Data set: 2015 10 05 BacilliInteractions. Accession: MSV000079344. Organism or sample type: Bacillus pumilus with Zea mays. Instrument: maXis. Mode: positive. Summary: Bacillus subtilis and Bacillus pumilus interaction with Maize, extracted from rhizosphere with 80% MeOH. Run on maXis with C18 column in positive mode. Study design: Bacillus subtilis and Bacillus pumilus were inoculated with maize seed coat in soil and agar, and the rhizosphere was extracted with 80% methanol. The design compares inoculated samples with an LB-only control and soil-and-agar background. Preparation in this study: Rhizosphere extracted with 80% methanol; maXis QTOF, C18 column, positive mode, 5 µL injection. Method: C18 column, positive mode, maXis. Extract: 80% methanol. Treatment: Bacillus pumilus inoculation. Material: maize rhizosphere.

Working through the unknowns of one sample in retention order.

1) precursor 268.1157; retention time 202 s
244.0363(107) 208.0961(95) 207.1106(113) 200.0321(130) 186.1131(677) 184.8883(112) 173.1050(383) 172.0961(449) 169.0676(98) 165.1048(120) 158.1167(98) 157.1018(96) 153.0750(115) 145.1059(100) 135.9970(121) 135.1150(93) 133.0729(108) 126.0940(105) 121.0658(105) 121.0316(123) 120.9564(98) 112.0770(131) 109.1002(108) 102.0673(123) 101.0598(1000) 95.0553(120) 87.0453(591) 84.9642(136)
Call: By mass alone: 157.1018 C12H13+, 112.0770 C6H10NO+, 87.0453 C4H7O2+. Ranked ion formulas (unconfirmed): C13H18NO5+ 0.19; C11H17F3NO3+ 0.11.

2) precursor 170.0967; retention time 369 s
170.0983(314) [precursor] 168.0769(80) 153.0691(232) [C12H9+ loss of NH3] 152.0603(117) 143.0869(73) [C11H11+ loss of HCN] 143.0679(79) 142.9847(65) 140.9923(56) 131.0464(54) 126.9346(44) 119.0616(42) 116.9279(75) 115.0522(48) 113.8610(73) 113.0732(62) 111.0171(98) 109.1044(59) 105.0720(77) 103.0540(81) [C8H7+ loss of C4H5N] 100.0447(92) 94.0617(67) 93.0577(1000) 92.0493(185) [C6H6N+ loss of C6H6] 89.9144(69)
Call: Ion formula C12H12N+; adduct and structure open. This scan alone may not settle the call. Estimated probability 0.98.

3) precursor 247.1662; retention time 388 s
221.9929(117) 207.1252(94) 206.1278(122) 205.1556(117) 189.0752(93) 187.0685(111) 174.0599(137) 172.1034(96) 165.1136(157) [C8H13N4+ loss of C4H6N2] 162.1271(96) 160.1208(98) 158.1095(109) 155.0826(141) 155.0544(102) 149.1219(98) 148.0864(352) [C8H10N3+ loss of C4H9N3] 143.0831(161) 131.0465(117) 129.0700(194) 128.0602(94) 127.0557(100) 124.0868(1000) [C6H10N3+] 123.0957(96) 119.0660(93) 116.9516(130) 107.0628(157) 103.0762(111) 87.0550(122)
Call: Tentative composition C12H19N6+. The call may need more than this one scan. Estimated probability 0.58.

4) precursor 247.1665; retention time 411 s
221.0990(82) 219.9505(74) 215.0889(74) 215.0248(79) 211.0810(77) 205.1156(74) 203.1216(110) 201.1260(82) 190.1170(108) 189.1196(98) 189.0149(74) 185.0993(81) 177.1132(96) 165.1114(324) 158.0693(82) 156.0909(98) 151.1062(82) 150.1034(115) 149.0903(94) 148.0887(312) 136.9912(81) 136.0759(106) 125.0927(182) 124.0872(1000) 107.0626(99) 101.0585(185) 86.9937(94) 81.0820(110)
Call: Tentative composition C12H19N6+. The call may need more than this one scan. Much of the strong signal is not assigned to this ion.

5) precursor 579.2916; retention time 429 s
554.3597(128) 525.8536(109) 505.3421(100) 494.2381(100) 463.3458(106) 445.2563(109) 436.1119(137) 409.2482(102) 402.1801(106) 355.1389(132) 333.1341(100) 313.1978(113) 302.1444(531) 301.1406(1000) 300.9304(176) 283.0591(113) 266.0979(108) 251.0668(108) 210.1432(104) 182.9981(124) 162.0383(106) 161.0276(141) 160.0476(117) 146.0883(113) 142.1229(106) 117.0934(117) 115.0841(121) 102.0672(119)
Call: Tentative composition C32H44NaO8+. Another ion of the same compound would help confirm this.

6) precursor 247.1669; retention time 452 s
219.0727(53) 200.1263(62) 190.0852(72) 189.1106(76) 189.0559(64) 186.1163(52) 181.0802(70) 177.0893(84) [C7H9N6+ loss of C5H10] 175.0948(74) 165.1133(244) [C8H13N4+ loss of C4H6N2] 164.1254(57) 161.1059(59) 149.8624(54) 149.0930(67) 148.0880(221) [C8H10N3+ loss of C4H9N3] 145.1060(60) 143.0726(54) 134.0771(57) 132.9675(52) 130.9827(53) 130.0925(73) 125.0902(143) 124.0878(1000) [C6H10N3+] 107.0609(111) [C6H7N2+] 101.0614(72) 84.9603(85) 84.9182(82) 80.0487(84) [C5H6N+]
Call: Tentative composition C12H19N6+. This scan alone may not settle the call. Estimated probability 0.67.

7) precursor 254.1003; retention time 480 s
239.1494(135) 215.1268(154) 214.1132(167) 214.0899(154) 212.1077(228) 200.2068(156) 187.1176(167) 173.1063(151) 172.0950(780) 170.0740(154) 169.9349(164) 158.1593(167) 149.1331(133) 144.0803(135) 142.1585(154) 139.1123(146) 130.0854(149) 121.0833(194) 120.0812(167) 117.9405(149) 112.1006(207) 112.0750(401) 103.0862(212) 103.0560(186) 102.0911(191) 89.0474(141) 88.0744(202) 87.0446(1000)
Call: Tentative composition C10H17NNaO5+. Much of the strong signal is not assigned to this ion.

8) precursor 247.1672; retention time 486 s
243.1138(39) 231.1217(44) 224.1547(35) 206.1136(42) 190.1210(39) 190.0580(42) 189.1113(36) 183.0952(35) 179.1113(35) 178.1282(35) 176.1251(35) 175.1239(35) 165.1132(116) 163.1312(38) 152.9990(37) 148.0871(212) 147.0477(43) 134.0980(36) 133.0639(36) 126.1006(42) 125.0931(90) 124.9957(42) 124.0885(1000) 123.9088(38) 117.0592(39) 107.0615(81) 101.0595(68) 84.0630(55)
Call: Tentative composition C12H19N6+. This scan alone may not settle the call. Much of the strong signal is not assigned to this ion.

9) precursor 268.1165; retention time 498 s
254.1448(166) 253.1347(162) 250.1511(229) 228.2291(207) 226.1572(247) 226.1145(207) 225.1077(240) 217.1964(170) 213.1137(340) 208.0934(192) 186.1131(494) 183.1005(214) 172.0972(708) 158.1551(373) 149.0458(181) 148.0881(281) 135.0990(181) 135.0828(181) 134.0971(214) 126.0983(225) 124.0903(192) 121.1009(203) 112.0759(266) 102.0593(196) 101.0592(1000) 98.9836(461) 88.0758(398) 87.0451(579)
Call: By mass alone: 134.0971 C9H12N+, 88.0758 C4H10NO+, 87.0451 C4H7O2+. Ranked ion formulas (unconfirmed): C13H18NO5+ 0.30.

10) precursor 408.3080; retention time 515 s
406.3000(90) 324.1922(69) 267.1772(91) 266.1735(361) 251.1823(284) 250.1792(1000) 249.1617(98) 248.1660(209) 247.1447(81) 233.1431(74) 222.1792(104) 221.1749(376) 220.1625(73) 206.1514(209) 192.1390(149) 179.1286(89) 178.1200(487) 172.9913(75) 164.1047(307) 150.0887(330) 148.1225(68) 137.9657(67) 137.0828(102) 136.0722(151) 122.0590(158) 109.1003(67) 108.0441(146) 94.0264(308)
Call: Ranked ion formulas (unconfirmed): C24H42NO4+ 0.39.

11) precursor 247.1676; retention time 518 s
245.1363(34) 205.1146(40) 203.1506(35) 189.1208(50) 189.0782(37) 186.0910(42) 174.1073(34) 166.9960(34) 166.1211(35) 165.1126(94) 164.0773(37) 163.0983(49) 148.0891(357) 145.0775(39) 136.0755(41) 130.0839(34) 127.0446(35) 126.0928(36) 125.0883(63) 124.0875(1000) 122.1030(39) 107.0612(156) 102.8564(37) 101.0607(86) [C5H9O2+] 87.0644(41) 87.0455(111) [C4H7O2+] 83.0870(34) 83.0600(65)
Call: Tentative composition C16H23O2+. This scan alone may not settle the call. Estimated probability 0.77.

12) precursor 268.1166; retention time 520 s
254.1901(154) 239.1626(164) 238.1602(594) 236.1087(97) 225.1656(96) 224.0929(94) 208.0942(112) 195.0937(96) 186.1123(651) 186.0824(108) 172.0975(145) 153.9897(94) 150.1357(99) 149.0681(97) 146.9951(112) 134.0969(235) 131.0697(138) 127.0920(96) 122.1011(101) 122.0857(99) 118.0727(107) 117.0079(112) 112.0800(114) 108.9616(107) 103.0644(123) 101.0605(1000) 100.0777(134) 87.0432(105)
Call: By mass alone: 134.0969 C9H12N+, 87.0432 C4H7O2+.

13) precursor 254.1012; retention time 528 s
212.1747(128) 212.1069(135) 202.1343(107) 197.0938(101) 196.0609(126) [C9H10NO4+ loss of C3H6O] 194.0765(135) 186.1152(91) 175.1215(107) 174.0885(82) 172.8609(84) 172.0979(1000) [C8H14NO3+ loss of C4H2O2] 170.0986(101) 169.0960(108) 162.0944(89) 158.0822(82) [C7H12NO3+ loss of C5H4O2] 156.0837(82) 135.1200(98) 129.1260(82) 120.0829(93) 112.0757(285) [C6H10NO+] 111.0557(129) 108.0832(84) 104.0539(128) 101.0587(269) [C5H9O2+] 100.0748(122) [C5H10NO+] 95.0827(105) 88.0474(201) 87.0446(951) [C4H7O2+]
Call: Likely formula C12H15NO5 ([M+H]+, ion C12H16NO5+). This scan alone may not settle the call. Estimated probability 0.72.

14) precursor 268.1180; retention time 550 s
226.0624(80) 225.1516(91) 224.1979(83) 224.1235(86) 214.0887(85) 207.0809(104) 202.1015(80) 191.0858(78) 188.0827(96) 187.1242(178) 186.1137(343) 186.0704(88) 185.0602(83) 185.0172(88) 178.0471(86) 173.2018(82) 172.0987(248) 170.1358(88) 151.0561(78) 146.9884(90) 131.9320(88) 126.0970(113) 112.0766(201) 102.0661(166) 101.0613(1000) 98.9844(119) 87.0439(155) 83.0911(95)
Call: Tentative composition C13H18NO5+. Much of the strong signal is not assigned to this ion.

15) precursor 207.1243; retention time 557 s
166.1264(91) 166.0966(144) [C8H12N3O+ loss of C2H3N] 166.0336(89) 165.1134(235) [C8H13N4+ loss of C2H2O] 165.0232(83) 164.1178(88) [C9H14N3+ loss of HNCO] 163.0944(80) 151.0793(89) 150.0657(314) [C7H8N3O+ loss of C3H7N] 149.0929(158) 149.0836(258) 148.0862(1000) [C8H10N3+ loss of C2H5NO] 147.0524(119) 141.0725(95) 140.0424(91) 125.0894(97) 125.0698(97) 124.0867(373) [C6H10N3+ loss of C4H5NO] 123.0912(80) [C7H11N2+ loss of C3H4N2O] 122.0874(114) 122.0712(94) [C6H8N3+ loss of C4H7NO] 121.0746(103) 110.0618(85) 107.0602(227) [C6H7N2+] 105.0699(95) [C8H9+] 92.0459(92) 84.0476(138) 83.0594(249) [C4H7N2+]
Call: Tentative composition C10H15N4O+. The call may need more than this one scan. Estimated probability 0.69.

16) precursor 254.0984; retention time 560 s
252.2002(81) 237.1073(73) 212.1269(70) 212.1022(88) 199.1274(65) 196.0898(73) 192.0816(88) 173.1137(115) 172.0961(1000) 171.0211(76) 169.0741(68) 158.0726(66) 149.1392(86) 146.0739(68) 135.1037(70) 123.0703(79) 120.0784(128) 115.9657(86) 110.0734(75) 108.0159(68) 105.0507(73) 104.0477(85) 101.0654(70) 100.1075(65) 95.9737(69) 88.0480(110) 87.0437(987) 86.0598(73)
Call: By mass alone: 87.0437 C4H7O2+, 86.0598 C4H8NO+.

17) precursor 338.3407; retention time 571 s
338.3403(697) [precursor] 321.3144(476) [C22H41O+ loss of NH3] 303.3030(512) [C22H39+ loss of H2O + NH3] 296.3318(312) [C20H42N+ loss of C2H2O] 191.1798(356) 177.1637(270) [C13H21+] 167.1425(296) [C11H19O+] 163.1461(290) 156.1390(212) [C9H18NO+] 153.1282(390) [C10H17O+] 149.1333(518) [C11H17+] 139.1122(407) [C9H15O+] 135.1186(650) 128.1053(418) 125.0968(482) [C8H13O+] 122.1066(262) 121.1012(611) [C9H13+] 114.0913(520) [C6H12NO+] 111.1173(306) [C8H15+] 111.0804(493) [C7H11O+] 109.1013(591) [C8H13+] 107.0847(753) [C8H11+] 100.0763(611) [C5H10NO+] 97.1016(1000) [C7H13+] 97.0635(583) 95.0851(520) [C7H11+] 93.0698(496) [C7H9+] 83.0855(218) [C6H11+]
Call: Likely formula C22H43NO ([M+H]+, ion C22H44NO+). Class: Fatty Acyls. Estimated probability 0.96.

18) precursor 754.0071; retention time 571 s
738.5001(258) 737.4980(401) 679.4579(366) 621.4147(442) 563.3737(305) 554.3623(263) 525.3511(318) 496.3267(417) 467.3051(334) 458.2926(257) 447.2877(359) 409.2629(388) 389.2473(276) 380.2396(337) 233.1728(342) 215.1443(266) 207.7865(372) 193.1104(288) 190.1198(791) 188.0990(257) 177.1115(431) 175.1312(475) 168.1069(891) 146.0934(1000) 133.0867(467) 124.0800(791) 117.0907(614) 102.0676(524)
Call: No annotation.

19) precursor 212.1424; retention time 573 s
212.1454(275) [precursor] 184.0870(66) 170.1890(114) 170.0963(316) [C12H12N+ loss of C3H6] 169.0899(401) 158.0661(71) 155.0733(67) 154.0648(64) [C11H8N+ loss of C4H10] 153.0695(75) [C12H9+ loss of C3H9N] 145.0751(74) 143.0815(133) 135.1028(67) 134.0954(66) [C9H12N+ loss of C6H6] 131.0891(139) 130.0826(123) 121.0862(229) 120.0807(1000) [C8H10N+ loss of C7H8] 119.0720(74) 118.0677(115) 117.0563(75) 110.0635(75) 107.0600(78) 104.0489(86) [C7H6N+] 97.0639(72) 95.0007(68) 93.0569(152) 92.0589(92) 88.0722(70)
Call: Likely formula C15H17N ([M+H]+, ion C15H18N+). Estimated probability 0.81.
